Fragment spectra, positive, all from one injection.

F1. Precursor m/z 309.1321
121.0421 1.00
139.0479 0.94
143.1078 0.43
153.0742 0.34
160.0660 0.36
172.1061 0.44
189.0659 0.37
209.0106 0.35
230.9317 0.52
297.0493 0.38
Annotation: Formula: undetermined. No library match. Elutes at 2.8 min.

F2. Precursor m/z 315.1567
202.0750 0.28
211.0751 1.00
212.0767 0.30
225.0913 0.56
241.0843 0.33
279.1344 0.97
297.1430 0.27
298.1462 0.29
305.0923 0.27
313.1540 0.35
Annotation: The ion is C19H23O4+. This scan alone may not settle the call. Some main peaks are unassigned, so the spectrum may be mixed. Elutes at 2.8 min.

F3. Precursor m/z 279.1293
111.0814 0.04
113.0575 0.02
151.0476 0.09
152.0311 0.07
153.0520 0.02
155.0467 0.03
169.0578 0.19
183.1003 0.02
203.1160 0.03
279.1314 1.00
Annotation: Likely formula C12H20N2O4 ([M+Na]+, ion C12H20N2NaO4+). Likely class: Carboxylic acids and derivatives. Another ion of the same compound would help confirm this. Elutes at 2.8 min.
Peak formulas, by exact mass: 279.1314 C12H20N2NaO4+ precursor; 169.0578 C5H10N2NaO3+; 152.0311 C5H7NNaO3+; 151.0476 C5H8N2NaO2+; 113.0575 C4H10NaO2+; 111.0814 C7H11O+

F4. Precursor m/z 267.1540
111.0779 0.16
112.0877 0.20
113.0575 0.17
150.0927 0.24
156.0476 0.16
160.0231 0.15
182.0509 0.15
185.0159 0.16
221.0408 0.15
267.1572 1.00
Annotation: Best ion formula, uncertain: C13H24NaO4+. This scan alone may not settle the call. Some main peaks are unassigned, so the spectrum may be mixed. Elutes at 2.8 min.

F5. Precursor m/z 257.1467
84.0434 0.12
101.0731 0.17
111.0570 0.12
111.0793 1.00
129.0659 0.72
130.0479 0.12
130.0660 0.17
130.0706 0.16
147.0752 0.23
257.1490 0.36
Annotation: Best ion formula, uncertain: C12H21N2O4+. Elutes at 2.8 min.
Peak formulas, by exact mass: 257.1490 C12H21N2O4+ precursor; 147.0752 C5H11N2O3+; 130.0660 C9H8N+; 129.0659 C5H9N2O2+; 111.0793 C7H11O+; 111.0570 C5H7N2O+; 84.0434 C4H6NO+

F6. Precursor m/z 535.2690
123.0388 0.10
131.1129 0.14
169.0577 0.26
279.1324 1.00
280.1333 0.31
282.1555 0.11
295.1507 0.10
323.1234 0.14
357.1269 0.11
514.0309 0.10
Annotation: Best ion formula, uncertain: C24H40N4NaO8+. This scan alone may not settle the call. Elutes at 2.8 min.
Peak formulas, by exact mass: 123.0388 C2H7N2O4+

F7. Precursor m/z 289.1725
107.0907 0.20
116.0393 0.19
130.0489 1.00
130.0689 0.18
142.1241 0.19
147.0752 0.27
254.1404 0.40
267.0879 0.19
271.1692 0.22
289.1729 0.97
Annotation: The ion is C13H25N2O5+. This scan alone may not settle the call. Elutes at 2.8 min.

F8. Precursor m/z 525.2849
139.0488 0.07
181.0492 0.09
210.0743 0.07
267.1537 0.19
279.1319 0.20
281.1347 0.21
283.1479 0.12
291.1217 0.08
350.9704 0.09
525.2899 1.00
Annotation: Best ion formula, uncertain: C22H46NaO12+. Another ion of the same compound would help confirm this. Elutes at 2.8 min.

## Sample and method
Mass spectrometer: maXis
Run type: pooled QC
Method: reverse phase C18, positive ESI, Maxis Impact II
Data set: Lululemon clothes study
Keywords: clothes, beauty
Repository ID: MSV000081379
